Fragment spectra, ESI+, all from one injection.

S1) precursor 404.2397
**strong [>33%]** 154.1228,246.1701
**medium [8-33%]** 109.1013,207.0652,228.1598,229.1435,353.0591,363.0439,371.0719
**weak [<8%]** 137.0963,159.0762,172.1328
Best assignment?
Low-mass fragments fit 159.0762 C6H11N2O3+, 154.1228 C9H16NO+, 137.0963 C9H13O+, 109.1013 C8H13+. Tentative formulas, best first: C18H34N3O7+ 0.26. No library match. Retention time: 120 s.

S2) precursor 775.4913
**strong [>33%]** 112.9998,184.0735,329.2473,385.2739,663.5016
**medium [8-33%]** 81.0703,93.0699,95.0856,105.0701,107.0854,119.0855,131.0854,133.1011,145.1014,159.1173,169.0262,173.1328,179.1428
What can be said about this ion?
Low-mass fragments fit 173.1328 C13H17+, 159.1173 C12H15+, 145.1014 C11H13+, 133.1011 C10H13+, 131.0854 C10H11+, 119.0855 C9H11+, 107.0854 C8H11+, 105.0701 C8H9+, 95.0856 C7H11+, 93.0699 C7H9+, 81.0703 C6H9+. No confident formula. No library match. Retention time: 328 s.

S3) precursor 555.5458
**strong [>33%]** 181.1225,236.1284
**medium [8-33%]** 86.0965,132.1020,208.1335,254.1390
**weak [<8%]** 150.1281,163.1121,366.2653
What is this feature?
Low-mass fragments fit 132.1020 C6H14NO2+, 86.0965 C5H12N+. No confident formula. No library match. Retention time: 351 s.

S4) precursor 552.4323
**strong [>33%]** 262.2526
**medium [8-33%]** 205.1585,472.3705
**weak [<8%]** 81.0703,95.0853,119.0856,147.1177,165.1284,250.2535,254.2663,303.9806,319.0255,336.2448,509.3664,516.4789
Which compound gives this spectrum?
Low-mass fragments fit 95.0853 C7H11+, 81.0703 C6H9+. No confident formula. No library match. Retention time: 376 s.

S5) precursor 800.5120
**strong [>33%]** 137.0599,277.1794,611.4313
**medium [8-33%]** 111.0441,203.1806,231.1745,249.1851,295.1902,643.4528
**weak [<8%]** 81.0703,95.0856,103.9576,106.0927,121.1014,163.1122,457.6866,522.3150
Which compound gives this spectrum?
Low-mass fragments fit 111.0441 C6H7O2+, 81.0703 C6H9+. No confident formula. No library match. Retention time: 382 s.

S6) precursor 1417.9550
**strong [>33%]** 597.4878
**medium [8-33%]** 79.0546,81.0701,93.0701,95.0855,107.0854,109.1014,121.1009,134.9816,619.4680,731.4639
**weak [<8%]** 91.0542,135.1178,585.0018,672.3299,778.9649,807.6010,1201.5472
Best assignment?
Tentative composition C80H139O16P2+. This ion alone may not settle the call. Some main peaks are unassigned, so the spectrum may be mixed. Retention time: 411 s.

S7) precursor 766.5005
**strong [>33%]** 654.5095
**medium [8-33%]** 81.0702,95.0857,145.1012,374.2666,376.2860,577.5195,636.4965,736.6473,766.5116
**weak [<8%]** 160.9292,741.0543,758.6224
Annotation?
Low-mass fragments fit 145.1012 C11H13+, 95.0857 C7H11+, 81.0702 C6H9+. No confident formula. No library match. Retention time: 418 s.

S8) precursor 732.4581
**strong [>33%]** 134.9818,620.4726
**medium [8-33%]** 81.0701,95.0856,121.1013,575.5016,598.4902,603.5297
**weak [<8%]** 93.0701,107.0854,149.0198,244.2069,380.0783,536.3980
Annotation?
Low-mass fragments fit 121.1013 C9H13+, 95.0856 C7H11+, 93.0701 C7H9+, 81.0701 C6H9+. No confident formula. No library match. Retention time: 453 s.

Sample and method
Organism or sample type: Cucumis melo
Acquired on: Q Exactive
Material: stem 1
Treatment: Bacillus FZB42
Dataset: bacterized plants
